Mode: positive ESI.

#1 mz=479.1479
166.085   14; 229.088   7; 251.069   100 C14H12NaO3+; 252.074   18; 269.078   11 C14H14NaO4+; 289.091   8
Interpretation: Ion formula C28H24NaO6+; adduct and structure open. A better scan would help confirm this. RT = 0.6 min

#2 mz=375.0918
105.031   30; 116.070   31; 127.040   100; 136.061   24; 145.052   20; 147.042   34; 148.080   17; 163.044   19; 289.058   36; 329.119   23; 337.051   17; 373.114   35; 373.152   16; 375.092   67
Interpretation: Tentative composition C15H19O11+. A better scan would help confirm this. Much of the strong signal is not assigned to this ion. RT = 0.7 min

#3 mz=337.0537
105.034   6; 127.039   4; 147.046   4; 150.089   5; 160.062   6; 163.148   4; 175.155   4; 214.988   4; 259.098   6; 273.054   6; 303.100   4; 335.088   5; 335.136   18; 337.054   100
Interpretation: Tentative composition C13H14NaO9+. Another ion of the same compound would help confirm this. RT = 0.7 min

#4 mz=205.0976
118.064   10 C8H8N+ (*c1c[nH]c2ccccc12); 132.081   13 C9H10N+ (*Cc1c[nH]c2ccccc12); 143.072   8; 144.080   7 C10H10N+ (loss of CH3NO2); 146.060   36 C9H8NO+ (loss of C2H5NO); 159.092   8 C10H11N2+ tryptophan immonium; 160.076   29 C10H10NO+ (loss of CH3NO); 170.062   6; 188.072   100 C11H10NO2+ (loss of NH3); 189.076   7; 205.097   11 C11H13N2O2+ precursor
Interpretation: Likely Tryptophan, NC(Cc1c[nH]c2ccccc12)C(=O)O (C11H12N2O2, [M+H]+). RT = 0.9 min.
Possible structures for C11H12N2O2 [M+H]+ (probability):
  0.82 Tryptophan, NC(Cc1c[nH]c2ccccc12)C(=O)O
  0.18 not listed

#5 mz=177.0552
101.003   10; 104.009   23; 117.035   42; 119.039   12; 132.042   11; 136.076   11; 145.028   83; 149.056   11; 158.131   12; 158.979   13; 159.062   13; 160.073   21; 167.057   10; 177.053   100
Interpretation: Ion formula C10H9O3+; adduct and structure open. Possibly formed in the source. RT = 0.7 min

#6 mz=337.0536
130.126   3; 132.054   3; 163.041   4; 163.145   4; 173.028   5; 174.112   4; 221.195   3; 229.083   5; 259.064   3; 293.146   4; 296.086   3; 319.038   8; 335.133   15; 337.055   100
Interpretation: Tentative composition C13H14NaO9+. RT = 0.7 min

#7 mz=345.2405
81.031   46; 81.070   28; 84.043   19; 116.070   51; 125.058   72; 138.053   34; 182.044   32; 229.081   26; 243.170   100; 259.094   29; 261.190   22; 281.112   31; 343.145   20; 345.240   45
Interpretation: Small ions: 81.070 C6H9+. No confident formula. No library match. RT = 0.7 min

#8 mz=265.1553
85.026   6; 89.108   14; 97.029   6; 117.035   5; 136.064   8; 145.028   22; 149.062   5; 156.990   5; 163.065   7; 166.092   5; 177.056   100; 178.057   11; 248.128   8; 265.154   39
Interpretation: Ion formula C14H21N2O3+; adduct and structure open. RT = 0.7 min

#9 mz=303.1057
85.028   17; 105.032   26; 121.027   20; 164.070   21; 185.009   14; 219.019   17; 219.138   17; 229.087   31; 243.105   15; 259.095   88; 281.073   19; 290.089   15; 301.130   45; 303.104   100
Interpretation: Small ions: 85.028 C4H5O2+. No confident formula. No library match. RT = 0.9 min

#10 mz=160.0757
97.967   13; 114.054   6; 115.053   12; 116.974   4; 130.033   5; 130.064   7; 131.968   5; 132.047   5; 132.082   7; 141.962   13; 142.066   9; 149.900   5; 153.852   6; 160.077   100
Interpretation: C10H10NO+; most likely C10H9NO as [M+H]+. No structure assigned. RT = 0.7 min

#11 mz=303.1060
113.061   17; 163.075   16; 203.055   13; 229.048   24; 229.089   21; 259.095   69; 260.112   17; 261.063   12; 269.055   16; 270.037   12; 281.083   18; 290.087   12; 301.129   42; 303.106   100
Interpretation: No confident formula. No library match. RT = 0.9 min

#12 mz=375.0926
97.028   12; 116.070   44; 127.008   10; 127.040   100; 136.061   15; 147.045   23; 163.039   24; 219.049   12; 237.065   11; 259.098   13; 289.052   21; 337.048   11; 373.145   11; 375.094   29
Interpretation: Tentative composition C15H19O11+. A better scan would help confirm this. RT = 0.8 min

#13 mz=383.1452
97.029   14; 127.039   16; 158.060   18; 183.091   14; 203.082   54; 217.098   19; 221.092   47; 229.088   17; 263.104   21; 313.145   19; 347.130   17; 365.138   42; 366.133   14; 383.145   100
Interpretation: Tentative composition C17H23N2O8+. RT = 0.7 min

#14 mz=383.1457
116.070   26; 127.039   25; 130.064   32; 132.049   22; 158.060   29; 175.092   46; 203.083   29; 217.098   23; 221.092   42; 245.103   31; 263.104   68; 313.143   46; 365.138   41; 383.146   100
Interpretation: Ion formula C17H23N2O8+; adduct and structure open. A better scan would help confirm this. RT = 0.6 min

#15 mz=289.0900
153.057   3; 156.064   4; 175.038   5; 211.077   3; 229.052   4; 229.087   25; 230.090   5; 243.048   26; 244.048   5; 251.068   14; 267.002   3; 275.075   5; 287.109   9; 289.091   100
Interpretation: Precursor loses C2H6O to 243.048. No confident formula. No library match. RT = 0.9 min

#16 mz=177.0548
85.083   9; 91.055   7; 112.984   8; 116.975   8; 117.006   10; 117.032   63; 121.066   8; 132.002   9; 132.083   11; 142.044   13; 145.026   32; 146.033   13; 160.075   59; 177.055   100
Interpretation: Tentative composition C10H9O3+. Possibly formed in the source. Much of the strong signal is not assigned to this ion. RT = 0.7 min

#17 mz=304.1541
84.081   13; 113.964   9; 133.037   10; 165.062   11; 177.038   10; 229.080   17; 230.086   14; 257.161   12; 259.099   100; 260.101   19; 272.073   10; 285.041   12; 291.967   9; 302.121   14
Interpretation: Tentative composition C17H22NO4+. A better scan would help confirm this. RT = 0.8 min

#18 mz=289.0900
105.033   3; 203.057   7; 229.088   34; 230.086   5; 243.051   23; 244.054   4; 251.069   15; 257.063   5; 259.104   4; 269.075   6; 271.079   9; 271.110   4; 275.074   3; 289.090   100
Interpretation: Precursor loses H2O to 271.079, CH4O to 257.063. No confident formula. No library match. RT = 0.9 min

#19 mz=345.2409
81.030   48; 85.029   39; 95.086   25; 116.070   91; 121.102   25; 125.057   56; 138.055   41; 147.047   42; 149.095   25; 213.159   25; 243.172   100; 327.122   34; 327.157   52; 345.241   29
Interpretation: Tentative composition C20H34NaO3+. Much of the strong signal is not assigned to this ion. RT = 0.7 min

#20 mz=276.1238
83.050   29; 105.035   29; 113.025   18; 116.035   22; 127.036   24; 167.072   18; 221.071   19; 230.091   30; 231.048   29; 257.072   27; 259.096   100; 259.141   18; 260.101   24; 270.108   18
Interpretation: Tentative composition C15H18NO4+. Much of the strong signal is not assigned to this ion. RT = 0.9 min

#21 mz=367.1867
105.021   1; 160.077   23 C10H10NO+; 161.079   2; 177.056   1; 201.097   1; 205.134   1 C12H17N2O+; 206.047   1; 245.103   2; 263.110   1; 266.087   1; 322.129   10 C16H20NO6+ (loss of C2H7N); 323.131   2; 365.109   5; 367.187   100 C18H27N2O6+ precursor
Interpretation: Tentative composition C18H27N2O6+. A better scan would help confirm this. RT = 0.7 min.
Possible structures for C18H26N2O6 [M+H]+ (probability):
  0.06 CN(C)CCc1c[nH]c2cccc(OC3(CO)OC(CO)C(O)C3O)c12
  0.05 CN(C)CCc1c[nH]c2ccc(OC3OC(CO)C(O)C(O)C3O)cc12
  0.89 not listed

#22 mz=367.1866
127.038   1; 145.051   2; 160.076   29 C10H10NO+; 161.079   4; 177.052   1 C5H9N2O5+; 206.040   1; 245.103   1 C11H17O6+; 322.129   9 C16H20NO6+ (loss of C2H7N); 323.134   2; 365.103   2; 367.187   100 C18H27N2O6+ precursor
Interpretation: Tentatively CN(C)CCc1c[nH]c2ccc(OC3OC(CO)C(O)C(O)C3O)cc12 or a related isomer (C18H26N2O6, [M+H]+). RT = 0.7 min.
Possible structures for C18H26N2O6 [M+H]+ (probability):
  0.51 CN(C)CCc1c[nH]c2ccc(OC3OC(CO)C(O)C(O)C3O)cc12
  0.18 CN(C)CCc1c[nH]c2cc(OC3OC(CO)C(O)C(O)C3O)ccc12
  0.31 not listed

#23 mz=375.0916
87.009   14; 105.026   18; 116.071   31; 127.040   100 C6H7O3+; 136.061   28; 137.059   15 C8H9O2+; 151.038   18; 163.040   31 C9H7O3+; 253.081   16; 289.055   65 C11H13O9+ (loss of C4H6O2); 314.075   14; 321.083   13 C12H17O10+ (loss of C3H2O); 373.117   23; 375.091   55 C15H19O11+ precursor
Interpretation: Tentative composition C15H19O11+. A better scan would help confirm this. RT = 0.8 min

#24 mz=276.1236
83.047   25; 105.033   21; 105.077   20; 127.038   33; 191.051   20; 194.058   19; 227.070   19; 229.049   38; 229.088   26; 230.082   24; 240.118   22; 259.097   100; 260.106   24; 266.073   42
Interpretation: Tentative composition C15H18NO4+. Much of the strong signal is not assigned to this ion. RT = 0.8 min

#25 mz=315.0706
77.040   5 C6H5+; 85.029   4 C4H5O2+; 95.051   6; 101.024   8 C4H5O3+; 105.034   100 C7H5O+; 123.043   10 C7H7O2+; 129.018   4 C5H5O4+; 135.062   5; 147.028   15 C5H7O5+; 193.039   4; 229.085   17; 230.099   4; 297.057   7; 315.070   7 C13H15O9+ precursor
Interpretation: Tentative composition C13H15O9+. Another ion of the same compound would help confirm this. RT = 0.7 min

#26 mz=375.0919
85.029   18 C4H5O2+; 127.040   100 C6H7O3+; 136.062   17; 147.044   24 C9H7O2+; 151.037   12; 163.038   31 C9H7O3+; 165.054   10; 177.056   18 C10H9O3+; 245.065   10 C10H13O7+; 253.079   12; 289.050   24; 373.111   27; 373.183   22; 375.091   55 C15H19O11+ precursor
Interpretation: Tentative composition C15H19O11+. A better scan would help confirm this. RT = 0.8 min

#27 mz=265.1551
114.106   4; 115.087   7 C5H11N2O+; 117.034   20 C8H5O+; 145.030   41 C9H5O2+; 146.030   6; 177.055   100 C10H9O3+ (loss of C4H12N2); 178.057   6; 195.046   7; 257.166   6; 265.159   45
Interpretation: Tentatively Feruloylputrescine, COc1cc(C=CC(=O)NCCCCN)ccc1O (C14H20N2O3, [M+H]+). RT = 0.7 min.
Possible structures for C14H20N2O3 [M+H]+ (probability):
  0.60 Feruloylputrescine, COc1cc(C=CC(=O)NCCCCN)ccc1O
  0.07 COc1ccc(C=CC(=O)NCCCCN)cc1O
  0.33 not listed

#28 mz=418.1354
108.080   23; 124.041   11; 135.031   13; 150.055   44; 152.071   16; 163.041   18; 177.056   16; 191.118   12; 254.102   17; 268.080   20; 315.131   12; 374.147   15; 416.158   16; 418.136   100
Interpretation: Tentative composition C17H24NO11+. A better scan would help confirm this. RT = 0.9 min

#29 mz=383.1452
85.029   42 C4H5O2+; 139.041   43; 175.089   28; 177.054   31 C10H9O3+; 183.091   27; 203.082   47 C11H11N2O2+; 209.072   21 C13H9N2O+; 217.099   32; 221.093   51 C11H13N2O3+; 245.093   21 C13H13N2O3+; 263.103   59 C13H15N2O4+; 313.147   40; 365.137   57; 383.144   100 C17H23N2O8+ precursor
Interpretation: Tentative composition C17H23N2O8+. RT = 0.7 min.
Possible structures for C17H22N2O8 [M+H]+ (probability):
  0.14 CC(=O)OCC1OC(N2C=CCC(C(N)=O)=C2)C(OC(C)=O)C1OC(C)=O
  0.86 not listed

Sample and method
Sample origin: Citrus sinensis
Acquired on: maXis 4G
Preparation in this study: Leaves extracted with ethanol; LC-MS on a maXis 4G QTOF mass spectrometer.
Material: leaf
Method: maXis 4G LC-MS
Extract: ethanol
Data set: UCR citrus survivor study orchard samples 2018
